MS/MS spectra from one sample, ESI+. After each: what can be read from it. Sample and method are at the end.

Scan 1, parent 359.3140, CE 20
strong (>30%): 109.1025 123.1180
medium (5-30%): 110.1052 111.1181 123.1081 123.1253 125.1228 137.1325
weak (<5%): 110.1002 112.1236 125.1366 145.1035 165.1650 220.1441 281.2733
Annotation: Ion formula C21H43O4+; adduct and structure open. This ion alone may not settle the call. tR 2.8 min.

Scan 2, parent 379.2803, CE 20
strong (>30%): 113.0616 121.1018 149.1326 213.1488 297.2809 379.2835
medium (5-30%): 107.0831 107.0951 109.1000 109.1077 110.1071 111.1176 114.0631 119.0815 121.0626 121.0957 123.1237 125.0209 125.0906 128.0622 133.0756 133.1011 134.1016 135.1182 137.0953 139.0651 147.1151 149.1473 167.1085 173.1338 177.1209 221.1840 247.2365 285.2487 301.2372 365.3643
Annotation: By mass alone: 149.1326 C11H17+, 133.1011 C10H13+, 133.0756 C8H9N2+, 119.0815 C4H11N2O2+, 111.1176 C8H15+. Formula: undetermined. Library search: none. tR 2.7 min.

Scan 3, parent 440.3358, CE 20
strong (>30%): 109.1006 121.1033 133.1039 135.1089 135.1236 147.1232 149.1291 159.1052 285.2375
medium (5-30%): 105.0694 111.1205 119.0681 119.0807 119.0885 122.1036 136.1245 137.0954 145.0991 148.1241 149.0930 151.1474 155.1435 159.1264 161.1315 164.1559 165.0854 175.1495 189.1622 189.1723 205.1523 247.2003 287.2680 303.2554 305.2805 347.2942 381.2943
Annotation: Best ion formula, uncertain: C25H46NO5+. Much of the strong signal is not assigned to this ion. tR 2.8 min.

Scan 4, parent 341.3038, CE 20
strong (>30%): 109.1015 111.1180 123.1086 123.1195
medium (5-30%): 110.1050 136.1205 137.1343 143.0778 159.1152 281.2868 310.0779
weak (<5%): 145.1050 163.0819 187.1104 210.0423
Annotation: Ion formula C21H41O3+; adduct and structure open. This ion alone may not settle the call. Much of the strong signal is not assigned to this ion. tR 2.8 min.

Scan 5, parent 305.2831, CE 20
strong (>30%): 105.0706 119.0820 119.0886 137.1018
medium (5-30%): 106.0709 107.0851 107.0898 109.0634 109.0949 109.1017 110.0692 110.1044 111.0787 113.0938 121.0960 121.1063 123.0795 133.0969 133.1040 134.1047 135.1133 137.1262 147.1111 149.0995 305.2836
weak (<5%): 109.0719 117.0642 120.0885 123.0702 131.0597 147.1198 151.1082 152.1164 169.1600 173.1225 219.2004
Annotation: Best ion formula, uncertain: C21H37O+. Much of the strong signal is not assigned to this ion. tR 2.8 min.

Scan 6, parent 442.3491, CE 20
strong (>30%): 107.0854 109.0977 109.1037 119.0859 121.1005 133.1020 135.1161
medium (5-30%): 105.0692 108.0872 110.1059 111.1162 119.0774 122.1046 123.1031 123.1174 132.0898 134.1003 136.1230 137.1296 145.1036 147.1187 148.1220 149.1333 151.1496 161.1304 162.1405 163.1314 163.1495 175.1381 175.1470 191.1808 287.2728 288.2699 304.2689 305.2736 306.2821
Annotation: By mass alone: 149.1333 C11H17+, 133.1020 C10H13+, 119.0859 C9H11+, 111.1162 C8H15+, 107.0854 C8H11+, 105.0692 C8H9+. Formula: undetermined. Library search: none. tR 2.7 min.

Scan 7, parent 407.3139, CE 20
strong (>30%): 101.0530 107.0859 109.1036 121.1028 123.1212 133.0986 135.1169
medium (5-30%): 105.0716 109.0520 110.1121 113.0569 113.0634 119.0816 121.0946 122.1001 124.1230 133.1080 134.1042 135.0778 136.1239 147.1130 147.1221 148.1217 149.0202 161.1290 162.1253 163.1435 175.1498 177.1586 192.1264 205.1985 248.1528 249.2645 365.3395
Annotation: Ion formula C25H43O4+; adduct and structure open. Much of the strong signal is not assigned to this ion. tR 2.8 min.

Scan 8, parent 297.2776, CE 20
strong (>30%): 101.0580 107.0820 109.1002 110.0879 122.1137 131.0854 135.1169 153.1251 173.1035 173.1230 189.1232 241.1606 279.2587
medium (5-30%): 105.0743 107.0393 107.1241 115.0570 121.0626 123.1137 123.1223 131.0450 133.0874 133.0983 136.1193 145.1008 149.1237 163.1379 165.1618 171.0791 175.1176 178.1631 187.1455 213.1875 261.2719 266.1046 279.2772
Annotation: Formula: undetermined. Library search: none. tR 2.7 min.

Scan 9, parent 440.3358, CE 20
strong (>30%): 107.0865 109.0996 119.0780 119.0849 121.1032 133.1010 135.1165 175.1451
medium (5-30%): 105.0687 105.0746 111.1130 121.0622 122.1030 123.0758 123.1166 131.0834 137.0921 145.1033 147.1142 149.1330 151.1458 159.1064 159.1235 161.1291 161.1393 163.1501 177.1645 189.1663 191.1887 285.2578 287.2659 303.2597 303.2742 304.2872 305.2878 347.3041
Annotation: Best ion formula, uncertain: C25H46NO5+. This scan alone may not settle the call. tR 2.8 min.

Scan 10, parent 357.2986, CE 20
strong (>30%): 109.1016 [C8H13+] 279.2664 [C19H35O+ (C2H6O3 lost)]
medium (5-30%): 107.0856 [C8H11+] 111.1161 [C8H15+] 121.1021 123.1107 123.1180 135.1214 151.1488 [C11H19+] 280.2700 281.2737 297.2758 298.2757
weak (<5%): 110.1061 124.1204 125.1370 137.1300 137.1386
Annotation: Ion C21H41O4+, likely [M+H]+ of C21H40O4; structure open. This ion alone may not settle the call. tR 2.7 min.

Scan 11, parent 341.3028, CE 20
strong (>30%): 109.1011 [C8H13+]
medium (5-30%): 110.1030 111.1151 123.1066 123.1164 137.1310
weak (<5%): 280.2687
Annotation: Best ion formula, uncertain: C21H41O3+. This ion alone may not settle the call. tR 2.7 min.

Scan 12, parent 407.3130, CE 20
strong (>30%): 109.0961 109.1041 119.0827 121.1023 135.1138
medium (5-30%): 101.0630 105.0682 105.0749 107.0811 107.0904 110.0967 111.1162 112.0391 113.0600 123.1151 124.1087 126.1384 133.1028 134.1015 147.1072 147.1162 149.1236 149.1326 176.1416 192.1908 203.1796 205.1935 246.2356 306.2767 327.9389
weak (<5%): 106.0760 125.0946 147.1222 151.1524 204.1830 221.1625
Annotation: Best ion formula, uncertain: C25H43O4+. Much of the strong signal is not assigned to this ion. tR 2.7 min.

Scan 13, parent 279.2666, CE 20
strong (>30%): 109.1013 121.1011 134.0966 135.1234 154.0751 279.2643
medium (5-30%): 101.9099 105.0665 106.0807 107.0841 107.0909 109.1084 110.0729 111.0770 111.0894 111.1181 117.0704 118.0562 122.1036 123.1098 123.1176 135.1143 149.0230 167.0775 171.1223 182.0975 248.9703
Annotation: By mass alone: 109.1013 C8H13+. Formula: undetermined. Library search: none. tR 2.7 min.

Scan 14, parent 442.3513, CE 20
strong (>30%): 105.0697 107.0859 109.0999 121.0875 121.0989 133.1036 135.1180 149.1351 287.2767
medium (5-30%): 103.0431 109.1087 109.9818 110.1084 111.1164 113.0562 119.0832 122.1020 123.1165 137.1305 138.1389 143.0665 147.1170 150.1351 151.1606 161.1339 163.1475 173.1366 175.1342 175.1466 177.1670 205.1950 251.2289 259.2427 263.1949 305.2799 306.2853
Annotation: Ion formula C25H48NO5+; adduct and structure open. This scan alone may not settle the call. tR 2.8 min.

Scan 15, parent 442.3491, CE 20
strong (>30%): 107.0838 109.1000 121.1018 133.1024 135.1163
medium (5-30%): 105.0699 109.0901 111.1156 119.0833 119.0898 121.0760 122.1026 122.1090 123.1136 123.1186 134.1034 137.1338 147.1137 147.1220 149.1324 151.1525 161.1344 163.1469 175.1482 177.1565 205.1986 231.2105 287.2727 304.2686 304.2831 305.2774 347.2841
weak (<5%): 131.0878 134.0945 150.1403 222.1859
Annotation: By mass alone: 149.1324 C11H17+, 121.0760 C7H9N2+, 105.0699 C8H9+. Formula: undetermined. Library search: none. tR 2.7 min.

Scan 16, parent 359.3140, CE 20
strong (>30%): 109.1003 [C8H13+] 123.1175
medium (5-30%): 103.0377 110.1074 111.1156 208.1919 281.2887 282.2870
Annotation: Ion formula C21H43O4+; adduct and structure open. This scan alone may not settle the call. tR 2.8 min.

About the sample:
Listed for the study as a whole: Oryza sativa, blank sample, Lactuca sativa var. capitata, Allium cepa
Mass spectrometer: Waters Xevo G2 Q-Tof
Sample metadata: organism: Persea americana; tissue: fruit storage parenchyma(fruit flesh)
Study: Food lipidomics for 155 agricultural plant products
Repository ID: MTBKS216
